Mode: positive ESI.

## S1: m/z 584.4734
87.0440 5 C4H7O2+
89.0596 100 C4H9O2+
133.0859 61 C6H13O3+
177.1122 13 C8H17O4+
283.1757 4 C12H27O7+
327.2014 4 C14H31O8+
371.2277 42 C16H35O9+
ID: [M+NH4]+ of C30H62O9; a weak lead is CCCCCCCCCCCCCCOCCOCCOCCOCCOCCOCCOCCOCCO or something close to it. It comes off at 12.6 min.
Possible structures for C30H62O9 [M+NH4]+ (probability): CCCCCCCCCCCCCCOCCOCCOCCOCCOCCOCCOCCOCCO: 60%; none of these: 40%

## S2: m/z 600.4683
87.0439 6 C4H7O2+
89.0596 100 C4H9O2+
133.0858 63 C6H13O3+
177.1121 13 C8H17O4+
221.1385 4
327.2014 3
371.2277 3
415.2538 32 C18H39O10+
ID: Likely Polidocanol, CCCCCCCCCCCCOCCOCCOCCOCCOCCOCCOCCOCCOCCO or a close isomer (C30H62O10, [M+NH4]+). It comes off at 12.6 min.
Possible structures for C30H62O10 [M+NH4]+ (probability): Polidocanol, CCCCCCCCCCCCOCCOCCOCCOCCOCCOCCOCCOCCOCCO: 86%; none of these: 14%

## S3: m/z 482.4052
89.0597 100
133.0860 58
177.1123 13
195.1229 5 C8H19O5+
239.1493 5 C10H23O6+
283.1757 61 C12H27O7+
ID: Likely formula C25H52O7 ([M+NH4]+, ion C25H56NO7+). It comes off at 12.6 min.
Possible structures for C25H52O7 [M+NH4]+ (probability): CCCCCCCCCCCCCOCCOCCOCCOCCOCCOCCO: 27%; CCCCCCCCCCCC(C)OCCOCCOCCOCCOCCOCCO (in silico): 8%; none of these: 65%

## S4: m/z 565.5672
281.2952 35 C18H37N2+
282.2790 100 C18H36NO+
299.3058 35 C18H39N2O+
309.3261 34 C20H41N2+
310.3102 96 C20H40NO+
327.3365 33 C20H43N2O+
565.5638 12 precursor
ID: Likely N-[2-(hexadecanoylamino)ethyl]octadecanamide, CCCCCCCCCCCCCCCCCC(=O)NCCNC(=O)CCCCCCCCCCCCCCC or a close isomer (C36H72N2O2, [M+H]+). It comes off at 12.6 min.
Possible structures for C36H72N2O2 [M+H]+ (probability): N-[2-(hexadecanoylamino)ethyl]octadecanamide, CCCCCCCCCCCCCCCCCC(=O)NCCNC(=O)CCCCCCCCCCCCCCC: 73%; none of these: 27%

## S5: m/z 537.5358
281.2955 33 C18H37N2+
282.2792 100 C18H36NO+
299.3060 31 C18H39N2O+
537.5341 5 precursor
ID: Likely N-[2-(hexadecanoylamino)ethyl]hexadecanamide, CCCCCCCCCCCCCCCC(=O)NCCNC(=O)CCCCCCCCCCCCCCC or a close isomer (C34H68N2O2, [M+H]+). It comes off at 12.6 min.
Possible structures for C34H68N2O2 [M+H]+ (probability): N-[2-(hexadecanoylamino)ethyl]hexadecanamide, CCCCCCCCCCCCCCCC(=O)NCCNC(=O)CCCCCCCCCCCCCCC: 73%; 2-hexyl-N-[2-(2-hexyldecanoylamino)ethyl]decanamide, CCCCCCCCC(CCCCCC)C(=O)NCCNC(=O)C(CCCCCC)CCCCCCCC: 4%; none of these: 23%

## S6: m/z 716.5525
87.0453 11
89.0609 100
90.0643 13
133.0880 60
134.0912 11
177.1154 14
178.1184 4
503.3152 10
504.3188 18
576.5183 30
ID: Tentative composition C36H78NO12+. It comes off at 12.7 min.

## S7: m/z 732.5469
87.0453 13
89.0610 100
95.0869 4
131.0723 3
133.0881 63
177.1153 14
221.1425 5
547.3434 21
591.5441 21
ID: Tentative composition C36H78NO13+. A better scan would help confirm this. It comes off at 12.7 min.

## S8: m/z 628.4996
87.0436 7 C4H7O2+
89.0593 100 C4H9O2+
90.0627 14
133.0855 57 C6H13O3+
134.0889 12
177.1118 12 C8H17O4+
178.1152 4
221.1381 3
415.2538 18 C18H39O10+
416.2574 23
ID: Likely formula C32H66O10 ([M+NH4]+, ion C32H70NO10+). Class: Organooxygen compounds. It comes off at 12.7 min.
Possible structures for C32H66O10 [M+NH4]+ (probability): CCCCCCCCCCCCCCOCCOCCOCCOCCOCCOCCOCCOCCOCCO: 29%; CCCCCCCCCCCCC(C)OCCOCCOCCOCCOCCOCCOCCOCCOCCO (in silico): 4%; none of these: 67%

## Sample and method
Organism or sample type: Burkholderia
Mass spectrometer: Orbitrap ID-X
Extract: butanol
Method: Orbitrap ID-X LC-MS/MS
Medium: M20
Project: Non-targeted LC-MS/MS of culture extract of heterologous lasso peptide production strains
